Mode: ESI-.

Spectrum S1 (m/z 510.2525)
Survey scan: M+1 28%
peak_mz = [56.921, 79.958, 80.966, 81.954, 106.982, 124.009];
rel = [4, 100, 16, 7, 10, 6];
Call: Ion formula probably C26H40NO7S-. Retention 158 s. Collision energy 53.
Peaks:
80.966 = HO3S-

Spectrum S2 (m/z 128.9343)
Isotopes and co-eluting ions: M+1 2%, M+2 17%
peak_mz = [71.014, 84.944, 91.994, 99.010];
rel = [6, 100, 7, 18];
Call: Likely inorganic or metal-containing ion. A better scan would help confirm this. Retention 157 s. Collision energy 53.

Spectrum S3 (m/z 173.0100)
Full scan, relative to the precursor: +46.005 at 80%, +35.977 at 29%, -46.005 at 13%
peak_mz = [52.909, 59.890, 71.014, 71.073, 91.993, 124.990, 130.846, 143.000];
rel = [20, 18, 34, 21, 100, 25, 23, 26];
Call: Losses from the precursor: CH2O to 143.000. By mass alone: 71.014 C3H3O2-. No formula scored well. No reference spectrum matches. Retention 150 s. Collision energy 53.

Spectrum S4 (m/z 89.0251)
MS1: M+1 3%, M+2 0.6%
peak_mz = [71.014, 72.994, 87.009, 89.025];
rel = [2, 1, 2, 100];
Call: C3H5O3-; most likely C3H6O3 as [M-H]-. No structure assigned. Retention 160 s. Collision energy 53.
Peaks:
71.014 = C3H3O2- (loss of H2O)
72.994 = C2HO3- (loss of CH4)
89.025 = precursor
Structure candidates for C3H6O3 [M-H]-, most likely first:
Lactic acid, CC(O)C(=O)O (24%)
1,1-dihydroxypropan-2-one, CC(=O)C(O)O (8%)
Dihydroxyacetone, O=C(CO)CO (6%)
prop-2-ene-1,1,2-triol, C=C(O)C(O)O (5%)
3,3-dihydroxypropanal, O=CCC(O)O (4%)
other (53%)

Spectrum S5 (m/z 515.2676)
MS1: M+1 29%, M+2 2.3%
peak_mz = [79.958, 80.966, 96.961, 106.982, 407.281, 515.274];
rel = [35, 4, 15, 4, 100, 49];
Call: C26H43O8S-; most likely C26H44O8S as [M-H]-. No structure assigned. Retention 154 s. Collision energy 53.
Peaks:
80.966 = HO3S-
96.961 = HO4S-
106.982 = C2H3O3S-
407.281 = C24H39O5- (loss of C2H4O3S)
515.274 = precursor
Structure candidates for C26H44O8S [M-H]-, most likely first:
CC(CCC(=O)OCCS(=O)(=O)O)C1CCC2C3C(O)CC4CC(O)CCC4(C)C3CC(O)C12C (35%)
CC(CCC(=O)OCCS(=O)(=O)O)C1CCC2C3C(O)C(O)C4CC(O)CCC4(C)C3CCC12C (in silico) (6%)
other (59%)

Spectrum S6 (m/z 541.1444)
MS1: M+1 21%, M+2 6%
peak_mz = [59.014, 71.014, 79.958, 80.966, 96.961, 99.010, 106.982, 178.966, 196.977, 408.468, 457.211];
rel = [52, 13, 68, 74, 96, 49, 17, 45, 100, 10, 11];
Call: By mass alone: 71.014 C3H3O2-, 59.014 C2H3O2-. No formula scored well. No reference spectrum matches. Retention 151 s. Collision energy 53.

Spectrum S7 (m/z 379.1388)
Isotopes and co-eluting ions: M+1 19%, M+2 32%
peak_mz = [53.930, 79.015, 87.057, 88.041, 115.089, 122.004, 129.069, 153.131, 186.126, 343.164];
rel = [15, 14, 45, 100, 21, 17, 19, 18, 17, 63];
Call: [M+Cl]- of C14H24N4O6; a weak lead is CC(=O)NC(C)C(=O)NC(C)C(=O)NC(C)C(=O)NC(C)C(=O)O or something close to it. Retention 151 s. Collision energy 53.
Peaks:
87.057 = C3H7N2O-
88.041 = C3H6NO2-
343.164 = C14H23N4O6- (loss of HCl)
Structure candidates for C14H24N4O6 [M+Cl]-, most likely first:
CC(=O)NC(C)C(=O)NC(C)C(=O)NC(C)C(=O)NC(C)C(=O)O (66%)
other (34%)

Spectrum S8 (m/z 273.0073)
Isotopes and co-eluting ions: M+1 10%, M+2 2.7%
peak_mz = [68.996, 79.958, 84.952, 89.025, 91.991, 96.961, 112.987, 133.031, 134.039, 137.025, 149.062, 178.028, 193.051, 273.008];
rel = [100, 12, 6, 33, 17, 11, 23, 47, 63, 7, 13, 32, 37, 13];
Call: C10H9O7S-; most likely C10H10O7S as [M-H]-. No structure assigned. Retention 158 s. Collision energy 53.

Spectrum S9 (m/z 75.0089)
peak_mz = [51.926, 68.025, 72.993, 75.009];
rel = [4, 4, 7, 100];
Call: Ion formula probably C2H3O3-. Retention 155 s. Collision energy 53.

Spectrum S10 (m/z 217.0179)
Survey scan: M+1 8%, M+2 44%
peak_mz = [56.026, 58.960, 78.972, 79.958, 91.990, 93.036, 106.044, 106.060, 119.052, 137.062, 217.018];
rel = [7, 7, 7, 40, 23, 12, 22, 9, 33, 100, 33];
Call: C8H9O5S-; most likely C8H10O5S as [M-H]-. No structure assigned. Retention 151 s. Collision energy 53.

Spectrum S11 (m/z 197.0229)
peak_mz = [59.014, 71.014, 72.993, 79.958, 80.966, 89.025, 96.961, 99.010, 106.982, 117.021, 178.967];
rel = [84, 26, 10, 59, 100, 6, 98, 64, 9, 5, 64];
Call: By mass alone: 72.993 C2HO3-, 71.014 C3H3O2-, 59.014 C2H3O2-. No formula scored well. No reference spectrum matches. The spectrum may be mixed. Retention 154 s. Collision energy 53.

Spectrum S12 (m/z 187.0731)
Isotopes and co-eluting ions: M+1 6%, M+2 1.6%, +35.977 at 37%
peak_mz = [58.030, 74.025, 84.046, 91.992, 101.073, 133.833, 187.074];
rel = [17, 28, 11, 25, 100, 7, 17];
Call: Losses from the precursor: C3H2O3 to 101.073, C5H7NO3 to 58.030. By mass alone: 74.025 C2H4NO2-, 58.030 C2H4NO-. Possible markers: 74.025 (glycinate). No formula scored well. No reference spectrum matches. Retention 161 s. Collision energy 53.

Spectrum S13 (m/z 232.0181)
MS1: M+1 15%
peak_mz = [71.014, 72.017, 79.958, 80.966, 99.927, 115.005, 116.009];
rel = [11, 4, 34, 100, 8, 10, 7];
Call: Likely inorganic or metal-containing ion. Retention 144 s. Collision energy 53.

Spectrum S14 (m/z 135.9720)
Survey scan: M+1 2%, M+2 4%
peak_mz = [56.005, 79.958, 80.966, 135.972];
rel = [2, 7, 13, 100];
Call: Likely inorganic or metal-containing ion. A better scan would help confirm this. Retention 154 s. Collision energy 53.

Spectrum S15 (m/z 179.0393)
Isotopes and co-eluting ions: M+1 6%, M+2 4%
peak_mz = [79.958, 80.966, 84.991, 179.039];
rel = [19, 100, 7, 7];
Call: Likely inorganic or metal-containing ion. Retention 141 s. Collision energy 53.

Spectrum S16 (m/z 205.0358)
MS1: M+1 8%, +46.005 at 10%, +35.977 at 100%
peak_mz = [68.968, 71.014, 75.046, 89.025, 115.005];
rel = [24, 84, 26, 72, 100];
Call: Ion formula probably C7H9O7-. A better scan would help confirm this. Retention 147 s. Collision energy 53.
Peaks:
71.014 = C3H3O2- (loss of C4H6O5)
89.025 = C3H5O3- (loss of C4H4O4)

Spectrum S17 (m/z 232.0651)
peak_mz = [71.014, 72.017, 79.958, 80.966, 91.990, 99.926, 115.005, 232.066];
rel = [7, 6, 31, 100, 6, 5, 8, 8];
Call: Ranked ion formulas (unconfirmed): C9H14NO4S- (score 0.85, explains 51%). If right, neutral C9H15NO4S, [M-H]-. Under C9H14NO4S-: fragments: 80.966 HO3S-, 71.014 C3H3O2-. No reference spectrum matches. The spectrum may be mixed. Retention 144 s. Collision energy 53.

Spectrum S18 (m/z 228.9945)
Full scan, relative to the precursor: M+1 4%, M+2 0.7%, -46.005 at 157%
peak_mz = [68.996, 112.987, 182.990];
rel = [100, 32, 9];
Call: Ion formula C4H3F6O4-; adduct and structure open. Retention 167 s. Collision energy 53.
Peaks:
68.996 = CF3- (loss of C3H3F3O4)
182.990 = C3HF6O2- (loss of CH2O2)

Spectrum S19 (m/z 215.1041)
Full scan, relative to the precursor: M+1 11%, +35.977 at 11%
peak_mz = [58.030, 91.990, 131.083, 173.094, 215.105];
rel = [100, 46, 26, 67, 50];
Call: [M-H]- of C9H16N2O4, probably 2,5-Bis(acetylamino)pentanoic acid, CC(=O)NCCCC(NC(C)=O)C(=O)O. Retention 171 s. Collision energy 53.
Peaks:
58.030 = C2H4NO- (loss of C7H11NO3)
131.083 = C5H11N2O2- (loss of C4H4O2)
173.094 = C7H13N2O3- (loss of C2H2O)
215.105 = precursor
Structure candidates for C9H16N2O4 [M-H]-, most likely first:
2,5-Bis(acetylamino)pentanoic acid, CC(=O)NCCCC(NC(C)=O)C(=O)O (86%)
other (14%)

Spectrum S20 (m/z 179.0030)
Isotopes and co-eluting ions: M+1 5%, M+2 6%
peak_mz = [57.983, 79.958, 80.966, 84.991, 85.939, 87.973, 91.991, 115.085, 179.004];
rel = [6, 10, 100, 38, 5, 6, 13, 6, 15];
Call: Likely inorganic or metal-containing ion. Retention 170 s. Collision energy 53.

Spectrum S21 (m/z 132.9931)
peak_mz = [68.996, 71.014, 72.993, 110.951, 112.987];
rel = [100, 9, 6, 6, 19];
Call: By mass alone: 71.014 C3H3O2-. No formula scored well. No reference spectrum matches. The spectrum may be mixed. Retention 164 s. Collision energy 53.

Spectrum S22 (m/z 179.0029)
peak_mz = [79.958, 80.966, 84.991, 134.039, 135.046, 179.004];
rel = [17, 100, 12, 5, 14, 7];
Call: Likely inorganic or metal-containing ion. The spectrum may be mixed. Retention 147 s. Collision energy 53.

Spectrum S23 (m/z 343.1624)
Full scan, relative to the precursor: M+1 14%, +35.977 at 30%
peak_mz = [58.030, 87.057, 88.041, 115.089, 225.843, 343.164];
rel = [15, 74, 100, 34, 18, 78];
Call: C14H23N4O6-; most likely C14H24N4O6 as [M-H]-. No structure assigned. Retention 148 s. Collision energy 53.
Peaks:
58.030 = C2H4NO-
87.057 = C3H7N2O-
88.041 = C3H6NO2-
343.164 = precursor
Structure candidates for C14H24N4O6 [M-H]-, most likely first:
CC(=O)NC(C)C(=O)NC(C)C(=O)NC(C)C(=O)NC(C)C(=O)O (36%)
other (64%)

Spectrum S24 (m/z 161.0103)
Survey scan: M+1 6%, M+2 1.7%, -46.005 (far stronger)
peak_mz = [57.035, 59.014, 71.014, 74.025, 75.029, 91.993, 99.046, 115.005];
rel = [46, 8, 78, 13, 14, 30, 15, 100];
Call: Losses from the precursor: CH2O2 to 115.005. By mass alone: 71.014 C3H3O2-, 59.014 C2H3O2-, 57.035 C3H5O-. No formula scored well. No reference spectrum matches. Retention 141 s. Collision energy 53.

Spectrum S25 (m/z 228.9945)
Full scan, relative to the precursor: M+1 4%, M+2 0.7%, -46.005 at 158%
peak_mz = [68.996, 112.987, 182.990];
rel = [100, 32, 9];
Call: Ion formula probably C4H3F6O4-. Retention 144 s. Collision energy 53.
Peaks:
68.996 = CF3- (loss of C3H3F3O4)
182.990 = C3HF6O2- (loss of CH2O2)

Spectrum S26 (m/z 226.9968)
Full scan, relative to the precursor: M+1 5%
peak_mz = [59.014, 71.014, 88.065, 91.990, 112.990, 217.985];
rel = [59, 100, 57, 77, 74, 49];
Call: Reads as magnesium adduct ion (MgC8H8O4Cl-). Retention 171 s. Collision energy 53.

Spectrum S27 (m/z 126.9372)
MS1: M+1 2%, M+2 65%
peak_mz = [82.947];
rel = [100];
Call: Likely inorganic or metal-containing ion. A better scan would help confirm this. Retention 157 s. Collision energy 53.

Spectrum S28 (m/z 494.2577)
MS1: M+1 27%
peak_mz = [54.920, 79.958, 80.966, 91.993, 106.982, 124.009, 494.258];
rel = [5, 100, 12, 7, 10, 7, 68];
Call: C26H40NO6S-; most likely C26H41NO6S as [M-H]-. No structure assigned. Likely class: Steroids and steroid derivatives. Retention 150 s. Collision energy 53.
Peaks:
80.966 = HO3S-
494.258 = precursor
Structure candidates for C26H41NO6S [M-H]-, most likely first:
CC(=CCC(=O)NCCS(=O)(=O)O)C1CCC2C3C(O)CC4CC(=O)CCC4(C)C3CCC12C (6%)
CC(CCC(=O)NCCS(=O)(=O)O)C1CCC2C3C=CC4CC(=O)CCC4(C)C3CC(O)C12C (in silico) (4%)
other (90%)

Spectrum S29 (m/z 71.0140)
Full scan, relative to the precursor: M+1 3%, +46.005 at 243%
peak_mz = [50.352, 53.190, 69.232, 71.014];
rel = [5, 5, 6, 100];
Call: Ion formula probably C3H3O2-. Possibly formed in the source. Retention 141 s. Collision energy 53.

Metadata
Organism: Mus musculus
Acquired on: Thermo Q Exactive Orbitrap
Preparation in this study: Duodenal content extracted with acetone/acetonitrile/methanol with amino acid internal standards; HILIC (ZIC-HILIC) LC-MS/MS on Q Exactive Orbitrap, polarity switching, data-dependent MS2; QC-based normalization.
Time: 4 h after injection
Dose: 3 µg per mouse
Treatment: intracerebroventricular leptin
Material: duodenum intestinal content
Run details: chromatography: HILIC; Merck SeQuant ZIC-HILIC (150 x 2.1 mm, 5 µm)
Title: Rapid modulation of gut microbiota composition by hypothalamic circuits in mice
